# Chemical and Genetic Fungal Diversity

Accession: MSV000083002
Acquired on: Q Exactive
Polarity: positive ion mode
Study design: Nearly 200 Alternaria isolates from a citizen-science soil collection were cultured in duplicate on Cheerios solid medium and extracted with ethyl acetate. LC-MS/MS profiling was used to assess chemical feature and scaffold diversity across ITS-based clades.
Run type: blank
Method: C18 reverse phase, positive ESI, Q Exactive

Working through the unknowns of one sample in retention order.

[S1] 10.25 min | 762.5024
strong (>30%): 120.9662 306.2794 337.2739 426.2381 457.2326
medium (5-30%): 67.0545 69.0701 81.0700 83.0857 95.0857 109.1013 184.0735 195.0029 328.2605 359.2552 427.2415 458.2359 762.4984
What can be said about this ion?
Tentative composition C41H74NNaO8P+.
Peak assignments: 762.4984 = precursor | 457.2326 = C21H39NaO7P+ | 426.2381 = C20H38NNaO5P+ | 359.2552 = C21H36NaO3+ | 337.2739 = C21H37O3+ | 328.2605 = C20H35NNaO+ | 306.2794 = C20H36NO+ | 195.0029 = C3H9NaO6P+ | 109.1013 = C8H13+ | 95.0857 = C7H11+ | 83.0857 = C6H11+ | 81.0700 = C6H9+ | 69.0701 = C5H9+ | 67.0545 = C5H7+

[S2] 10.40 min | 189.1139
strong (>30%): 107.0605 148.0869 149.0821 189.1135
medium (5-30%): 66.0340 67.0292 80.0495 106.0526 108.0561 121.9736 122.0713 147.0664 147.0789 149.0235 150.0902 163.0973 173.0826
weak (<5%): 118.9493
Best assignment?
Tentative composition C10H13N4+.
Peak assignments: 189.1135 = precursor | 173.0826 = C9H9N4+ | 163.0973 = C8H11N4+ | 149.0821 = C7H9N4+ | 148.0869 = C8H10N3+ | 147.0664 = C7H7N4+ | 122.0713 = C6H8N3+ | 108.0561 = C5H6N3+ | 107.0605 = C6H7N2+ | 80.0495 = C5H6N+ | 67.0292 = C3H3N2+ | 66.0340 = C4H4N+

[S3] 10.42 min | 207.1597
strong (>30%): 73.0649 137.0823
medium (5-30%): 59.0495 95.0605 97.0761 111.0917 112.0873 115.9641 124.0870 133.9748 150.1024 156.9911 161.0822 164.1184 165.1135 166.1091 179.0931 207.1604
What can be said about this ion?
Tentative composition C10H23O4+. A better scan would help confirm this.

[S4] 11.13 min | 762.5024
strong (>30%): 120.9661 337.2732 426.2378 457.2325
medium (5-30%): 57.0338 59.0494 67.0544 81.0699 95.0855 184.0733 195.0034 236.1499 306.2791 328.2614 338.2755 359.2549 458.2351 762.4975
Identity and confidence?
Tentative composition C41H74NNaO8P+.
Peak assignments: 762.4975 = precursor | 457.2325 = C21H39NaO7P+ | 426.2378 = C20H38NNaO5P+ | 359.2549 = C21H36NaO3+ | 337.2732 = C21H37O3+ | 328.2614 = C20H35NNaO+ | 306.2791 = C20H36NO+ | 236.1499 = C10H22NO5+ | 195.0034 = C3H9NaO6P+ | 95.0855 = C7H11+ | 81.0699 = C6H9+ | 67.0544 = C5H7+ | 59.0494 = C3H7O+ | 57.0338 = C3H5O+

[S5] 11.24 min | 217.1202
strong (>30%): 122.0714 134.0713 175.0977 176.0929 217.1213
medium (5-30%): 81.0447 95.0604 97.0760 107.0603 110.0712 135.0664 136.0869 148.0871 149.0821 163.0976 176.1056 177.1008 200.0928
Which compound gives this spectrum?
Tentative composition C10H13N6+. A better scan would help confirm this.
Peak assignments: 217.1213 = precursor | 200.0928 = C10H10N5+ | 177.1008 = C8H11N5+• | 176.1056 = C9H12N4+• | 176.0929 = C8H10N5+ | 175.0977 = C9H11N4+ | 163.0976 = C8H11N4+ | 149.0821 = C7H9N4+ | 148.0871 = C8H10N3+ | 136.0869 = C7H10N3+ | 135.0664 = C6H7N4+ | 134.0713 = C7H8N3+ | 122.0714 = C6H8N3+ | 110.0712 = C5H8N3+ | 107.0603 = C6H7N2+ | 97.0760 = C5H9N2+ | 95.0604 = C5H7N2+ | 81.0447 = C4H5N2+

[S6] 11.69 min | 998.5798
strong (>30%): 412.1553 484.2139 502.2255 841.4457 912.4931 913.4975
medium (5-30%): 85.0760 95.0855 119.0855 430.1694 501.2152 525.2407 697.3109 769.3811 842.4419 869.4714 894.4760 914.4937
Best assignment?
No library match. No formula scored well. Fragments with one fitting formula: 119.0855 C9H11+, 95.0855 C7H11+, 85.0760 C4H9N2+.

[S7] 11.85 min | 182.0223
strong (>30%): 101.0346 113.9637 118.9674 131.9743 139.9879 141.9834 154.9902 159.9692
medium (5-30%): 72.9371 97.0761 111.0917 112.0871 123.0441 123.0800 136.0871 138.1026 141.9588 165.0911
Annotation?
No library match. No formula scored well. Fragments with one fitting formula: 101.0346 C3H5N2O2+.
